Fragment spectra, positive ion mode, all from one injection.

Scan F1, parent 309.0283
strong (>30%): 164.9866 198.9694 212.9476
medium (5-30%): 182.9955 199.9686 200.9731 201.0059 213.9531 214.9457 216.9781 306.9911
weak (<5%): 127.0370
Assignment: Reads as inorganic or metal-containing ion. RT = 0.8 min

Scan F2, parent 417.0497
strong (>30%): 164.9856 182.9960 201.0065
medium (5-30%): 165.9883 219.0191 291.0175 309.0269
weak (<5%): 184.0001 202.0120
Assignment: Tentative formulas, best first: C17H13N4O7S+ 0.51. RT = 0.8 min

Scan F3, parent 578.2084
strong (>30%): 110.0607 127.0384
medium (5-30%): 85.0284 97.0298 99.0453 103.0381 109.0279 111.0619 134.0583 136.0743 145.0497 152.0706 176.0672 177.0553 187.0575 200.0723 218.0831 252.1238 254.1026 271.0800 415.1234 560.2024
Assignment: Ion C24H36NO15+, likely [M+H]+ of C24H35NO15; structure open. RT = 3.2 min.
Peaks:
m/z 85.0284 C4H5O2+
m/z 103.0381 C4H7O3+
m/z 109.0279 C6H5O2+
m/z 110.0607 C6H8NO+
m/z 127.0384 C6H7O3+
m/z 145.0497 C6H9O4+
m/z 152.0706 C8H10NO2+
m/z 177.0553 C10H9O3+
m/z 252.1238 C13H18NO4+
m/z 254.1026 C12H16NO5+
m/z 271.0800 C12H15O7+
m/z 415.1234 C18H23O11+

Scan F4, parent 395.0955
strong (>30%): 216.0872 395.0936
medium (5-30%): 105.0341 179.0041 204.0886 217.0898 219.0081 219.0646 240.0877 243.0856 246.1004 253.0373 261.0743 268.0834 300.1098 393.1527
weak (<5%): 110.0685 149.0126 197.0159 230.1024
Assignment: Composition C16H20NaO10+; not identified further. A better scan would help confirm this. RT = 3.3 min

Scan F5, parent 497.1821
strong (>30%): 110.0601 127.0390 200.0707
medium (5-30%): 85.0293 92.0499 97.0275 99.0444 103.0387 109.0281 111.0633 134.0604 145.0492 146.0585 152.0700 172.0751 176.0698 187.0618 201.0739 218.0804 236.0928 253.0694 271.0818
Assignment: Tentative formulas, best first: C28H25N4O5+ 0.10. Small ions: 127.0390 C6H7O3+, 110.0601 C6H8NO+, 109.0281 C6H5O2+, 103.0387 C4H7O3+, 99.0444 C5H7O2+, 92.0499 C6H6N+. RT = 3.3 min

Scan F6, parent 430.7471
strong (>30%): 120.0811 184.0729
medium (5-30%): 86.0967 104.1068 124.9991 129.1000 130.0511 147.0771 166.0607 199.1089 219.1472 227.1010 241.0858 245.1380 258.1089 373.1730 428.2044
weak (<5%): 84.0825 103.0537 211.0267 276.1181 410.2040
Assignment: Small ions: 120.0811 C8H10N+, 104.1068 C5H14NO+, 86.0967 C5H12N+. Possible markers: 120.0811 (phenylalanine immonium), 104.1068 (choline). RT = 3.5 min

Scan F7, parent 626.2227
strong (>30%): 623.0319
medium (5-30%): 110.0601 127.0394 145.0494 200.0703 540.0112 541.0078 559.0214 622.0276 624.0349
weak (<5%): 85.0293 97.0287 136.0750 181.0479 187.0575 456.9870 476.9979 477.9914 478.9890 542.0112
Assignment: Small ions: 145.0494 C6H9O4+, 127.0394 C6H7O3+, 110.0601 C6H8NO+. RT = 3.6 min

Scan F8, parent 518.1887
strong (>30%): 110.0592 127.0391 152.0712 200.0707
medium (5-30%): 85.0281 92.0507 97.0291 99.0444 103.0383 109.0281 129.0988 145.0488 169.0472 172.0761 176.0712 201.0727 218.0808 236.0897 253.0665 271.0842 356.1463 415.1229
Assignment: Small ions: 127.0391 C6H7O3+, 109.0281 C6H5O2+, 103.0383 C4H7O3+, 99.0444 C5H7O2+, 85.0281 C4H5O2+. RT = 3.7 min

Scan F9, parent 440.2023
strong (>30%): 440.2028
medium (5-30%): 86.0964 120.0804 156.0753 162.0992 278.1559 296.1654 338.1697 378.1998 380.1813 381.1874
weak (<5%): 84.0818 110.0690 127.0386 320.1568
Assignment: Neutral losses: C2H4O2 to 380.1813. Small ions: 127.0386 C6H7O3+, 120.0804 C8H10N+, 86.0964 C5H12N+. Possible markers: 120.0804 (phenylalanine immonium), 86.0964 (leucine or isoleucine immonium). RT = 3.7 min

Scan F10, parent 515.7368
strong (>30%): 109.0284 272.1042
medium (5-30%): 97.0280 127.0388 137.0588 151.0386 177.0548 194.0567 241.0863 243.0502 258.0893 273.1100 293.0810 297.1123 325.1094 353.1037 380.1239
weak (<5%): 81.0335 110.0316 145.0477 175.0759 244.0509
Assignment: Small ions: 127.0388 C6H7O3+, 109.0284 C6H5O2+. RT = 3.9 min

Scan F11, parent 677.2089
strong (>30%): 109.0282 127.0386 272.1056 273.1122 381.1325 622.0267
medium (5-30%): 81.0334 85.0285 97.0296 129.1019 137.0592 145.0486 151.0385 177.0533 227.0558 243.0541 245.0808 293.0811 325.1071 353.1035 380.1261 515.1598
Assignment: Neutral losses: C12H20O10 to 353.1035. Small ions: 129.1019 C6H13N2O+, 109.0282 C6H5O2+, 85.0285 C4H5O2+, 81.0334 C5H5O+. RT = 3.9 min

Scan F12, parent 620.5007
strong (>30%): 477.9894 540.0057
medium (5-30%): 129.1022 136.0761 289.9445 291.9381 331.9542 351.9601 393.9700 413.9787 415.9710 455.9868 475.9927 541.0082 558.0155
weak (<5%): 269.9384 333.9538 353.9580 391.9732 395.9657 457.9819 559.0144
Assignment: Reads as inorganic or metal-containing ion. RT = 4.1 min

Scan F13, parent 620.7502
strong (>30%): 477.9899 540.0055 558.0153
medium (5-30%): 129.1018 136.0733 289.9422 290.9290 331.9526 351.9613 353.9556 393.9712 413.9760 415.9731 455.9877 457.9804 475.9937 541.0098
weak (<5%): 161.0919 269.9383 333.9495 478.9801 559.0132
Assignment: Reads as inorganic or metal-containing ion. RT = 4.1 min

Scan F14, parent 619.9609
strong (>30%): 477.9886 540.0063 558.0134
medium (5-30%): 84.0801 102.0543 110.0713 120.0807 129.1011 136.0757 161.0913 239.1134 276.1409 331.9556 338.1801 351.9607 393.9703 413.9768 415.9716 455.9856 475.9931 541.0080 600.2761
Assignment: Small ions: 161.0913 C6H13N2O3+, 136.0757 C8H10NO+, 120.0807 C8H10N+, 110.0713 C5H8N3+, 102.0543 C4H8NO2+, 84.0801 C5H10N+. RT = 4.1 min

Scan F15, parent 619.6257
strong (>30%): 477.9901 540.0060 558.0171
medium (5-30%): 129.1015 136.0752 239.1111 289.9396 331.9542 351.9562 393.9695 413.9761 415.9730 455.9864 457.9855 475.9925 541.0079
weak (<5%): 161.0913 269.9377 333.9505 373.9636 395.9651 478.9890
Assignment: Reads as inorganic or metal-containing ion. RT = 4.2 min

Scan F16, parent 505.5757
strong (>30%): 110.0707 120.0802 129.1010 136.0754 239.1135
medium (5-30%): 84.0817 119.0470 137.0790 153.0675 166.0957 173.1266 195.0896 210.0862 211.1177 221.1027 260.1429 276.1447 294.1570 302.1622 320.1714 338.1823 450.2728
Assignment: Small ions: 136.0754 C8H10NO+, 120.0802 C8H10N+, 110.0707 C5H8N3+. Possible markers: 136.0754 (tyrosine immonium), 120.0802 (phenylalanine immonium), 110.0707 (histidine immonium). RT = 4.2 min

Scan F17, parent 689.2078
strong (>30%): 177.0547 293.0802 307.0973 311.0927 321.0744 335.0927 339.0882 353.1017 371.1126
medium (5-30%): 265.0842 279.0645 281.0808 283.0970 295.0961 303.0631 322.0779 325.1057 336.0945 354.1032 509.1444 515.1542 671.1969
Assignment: Ion C33H37O16+, likely [M+H]+ of C33H36O16; structure open. RT = 4.2 min.
Peaks:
m/z 177.0547 C10H9O3+
m/z 279.0645 C17H11O4+
m/z 281.0808 C17H13O4+
m/z 283.0970 C17H15O4+
m/z 293.0802 C18H13O4+
m/z 295.0961 C18H15O4+
m/z 307.0973 C19H15O4+
m/z 321.0744 C19H13O5+
m/z 325.1057 C19H17O5+
m/z 353.1017 C20H17O6+
m/z 371.1126 C20H19O7+
m/z 509.1444 C27H25O10+
m/z 515.1542 C26H27O11+
m/z 671.1969 C33H35O15+ (loss of H2O)

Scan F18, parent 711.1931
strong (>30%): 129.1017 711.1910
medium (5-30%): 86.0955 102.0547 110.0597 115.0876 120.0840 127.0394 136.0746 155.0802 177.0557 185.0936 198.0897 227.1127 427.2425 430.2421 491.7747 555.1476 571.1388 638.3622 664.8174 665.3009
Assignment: Small ions: 127.0394 C6H7O3+, 110.0597 C6H8NO+, 102.0547 C4H8NO2+. RT = 4.3 min

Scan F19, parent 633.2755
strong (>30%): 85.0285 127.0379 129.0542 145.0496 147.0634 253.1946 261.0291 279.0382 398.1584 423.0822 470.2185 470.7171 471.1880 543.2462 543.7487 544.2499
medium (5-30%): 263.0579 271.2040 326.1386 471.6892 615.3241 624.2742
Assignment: Small ions: 145.0496 C6H9O4+, 85.0285 C4H5O2+. RT = 4.5 min

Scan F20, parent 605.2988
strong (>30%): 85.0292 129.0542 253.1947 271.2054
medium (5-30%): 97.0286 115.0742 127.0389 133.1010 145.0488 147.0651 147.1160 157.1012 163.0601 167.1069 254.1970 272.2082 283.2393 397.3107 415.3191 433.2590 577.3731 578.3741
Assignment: Small ions: 167.1069 C10H15O2+, 163.0601 C6H11O5+, 157.1012 C12H13+, 147.1160 C11H15+, 147.0651 C6H11O4+, 133.1010 C10H13+, 127.0389 C6H7O3+, 97.0286 C5H5O2+. RT = 4.6 min

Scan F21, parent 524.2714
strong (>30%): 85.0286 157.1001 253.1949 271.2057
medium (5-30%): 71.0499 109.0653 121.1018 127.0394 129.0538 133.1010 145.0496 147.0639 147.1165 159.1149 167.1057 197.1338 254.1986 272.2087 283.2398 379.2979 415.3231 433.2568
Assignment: Small ions: 147.1165 C11H15+, 145.0496 C6H9O4+, 133.1010 C10H13+, 127.0394 C6H7O3+, 109.0653 C7H9O+, 85.0286 C4H5O2+. RT = 4.6 min

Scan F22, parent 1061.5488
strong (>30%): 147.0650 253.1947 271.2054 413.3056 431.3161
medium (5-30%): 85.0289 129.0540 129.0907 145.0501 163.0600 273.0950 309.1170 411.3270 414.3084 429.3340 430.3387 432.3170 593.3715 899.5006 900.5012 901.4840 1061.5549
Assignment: Ion C52H85O22+, likely [M+H]+ of C52H84O22; structure open. RT = 4.8 min.
Peaks:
m/z 85.0289 C4H5O2+
m/z 129.0540 C6H9O3+
m/z 129.0907 C7H13O2+
m/z 145.0501 C6H9O4+
m/z 147.0650 C6H11O4+
m/z 163.0600 C6H11O5+
m/z 253.1947 C19H25+
m/z 271.2054 C19H27O+
m/z 309.1170 C12H21O9+
m/z 411.3270 C28H43O2+
m/z 413.3056 C27H41O3+
m/z 431.3161 C27H43O4+
m/z 899.5006 C46H75O17+
m/z 1061.5549 C52H85O22+ precursor

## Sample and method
Source given for the study: food metagenome
MS platform: maXis
Study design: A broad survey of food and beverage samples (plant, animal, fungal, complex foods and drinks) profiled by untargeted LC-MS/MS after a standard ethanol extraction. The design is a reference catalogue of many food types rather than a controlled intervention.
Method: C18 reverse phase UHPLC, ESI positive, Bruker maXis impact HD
Food category: food_source_plant
Extract: ethanol-water (19:1)
Material: Oatmeal_with_maple_flavor_cooked
Setting: solid material, frozen
Title: GFOP - Food - Beverage - Data set 1
Keywords: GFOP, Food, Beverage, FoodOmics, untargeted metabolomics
